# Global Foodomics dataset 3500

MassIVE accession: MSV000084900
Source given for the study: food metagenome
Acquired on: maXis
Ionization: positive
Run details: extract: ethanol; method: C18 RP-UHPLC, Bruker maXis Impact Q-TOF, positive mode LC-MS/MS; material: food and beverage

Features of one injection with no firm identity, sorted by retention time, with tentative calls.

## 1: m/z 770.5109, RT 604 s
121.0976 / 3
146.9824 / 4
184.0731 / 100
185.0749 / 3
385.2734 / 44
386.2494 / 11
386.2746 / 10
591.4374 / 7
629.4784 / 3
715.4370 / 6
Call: Ion formula probably C45H73NO7P+. Class: Glycerophospholipids. Confidence 0.83.
Peak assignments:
386.2494: C27H32NO+
591.4374: C32H64O7P+ (loss of C13H9N)

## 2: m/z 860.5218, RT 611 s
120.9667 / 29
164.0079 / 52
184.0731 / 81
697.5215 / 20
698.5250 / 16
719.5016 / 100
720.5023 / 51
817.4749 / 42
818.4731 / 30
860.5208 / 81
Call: Ion formula probably C49H76NNaO8P+. Class: Glycerophospholipids. Confidence 0.82.
Peak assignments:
164.0079: C2H8NNaO4P+
719.5016: C47H68NaO4+ (loss of C2H8NO4P)
818.4731: C46H70NNaO8P+ (loss of C3H6)
860.5208: precursor

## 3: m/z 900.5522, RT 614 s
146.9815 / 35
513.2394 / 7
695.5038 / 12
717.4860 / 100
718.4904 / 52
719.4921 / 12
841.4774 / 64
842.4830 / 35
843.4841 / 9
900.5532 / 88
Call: Probably PC 44:12, C52H80NO8P, as [M+Na]+. Confidence 0.85.
Peak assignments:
146.9815: C2H5NaO4P+
841.4774: C49H71NaO8P+ (loss of C3H9N)
900.5532: precursor

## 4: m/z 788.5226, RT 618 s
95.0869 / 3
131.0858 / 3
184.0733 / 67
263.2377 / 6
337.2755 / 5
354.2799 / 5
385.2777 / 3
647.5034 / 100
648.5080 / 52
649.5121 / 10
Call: The ion is C45H75NO8P+.

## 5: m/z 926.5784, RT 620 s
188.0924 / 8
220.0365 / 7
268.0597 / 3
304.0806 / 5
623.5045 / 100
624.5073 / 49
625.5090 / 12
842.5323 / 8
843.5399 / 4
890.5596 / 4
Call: [M+H]+ of C49H84NO13P; a weak lead is CCC=CCC=CCC=CCC=CCC=CCC=CCCC(=O)OC(COC(=O)CCCCCCCCCCCCCCC)COP(=O)(O)OCCNCC1(O)OCC(O)C(O)C1O or something close to it. Class: Glycerophospholipids. Confidence 0.57.
Structure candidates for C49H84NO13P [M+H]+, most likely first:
CCC=CCC=CCC=CCC=CCC=CCC=CCCC(=O)OC(COC(=O)CCCCCCCCCCCCCCC)COP(=O)(O)OCCNCC1(O)OCC(O)C(O)C1O: 0.57
none of these: 0.43
Peak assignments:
188.0924: C8H14NO4+
220.0365: C7H11NO5P+
304.0806: C8H19NO9P+
843.5399: C45H80O12P+ (loss of C4H5NO)

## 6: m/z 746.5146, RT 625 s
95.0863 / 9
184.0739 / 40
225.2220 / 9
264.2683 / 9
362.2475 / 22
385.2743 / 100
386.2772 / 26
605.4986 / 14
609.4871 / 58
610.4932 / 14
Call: Ion formula probably C43H73NO7P+. Class: Glycerophospholipids. Confidence 0.87.
Peak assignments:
95.0863: C7H11+
225.2220: C15H29O+
264.2683: C18H34N+
385.2743: C25H37O3+

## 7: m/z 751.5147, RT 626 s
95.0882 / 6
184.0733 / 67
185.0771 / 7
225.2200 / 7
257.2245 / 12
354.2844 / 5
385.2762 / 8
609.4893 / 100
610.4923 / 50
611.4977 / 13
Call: Ion formula probably C42H73NO8P+. The selected precursor is its M+1 isotope peak. Confidence 0.61.

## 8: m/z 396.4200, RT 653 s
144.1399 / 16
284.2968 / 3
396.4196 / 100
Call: The ion is C26H54NO+. This scan alone may not settle the call.
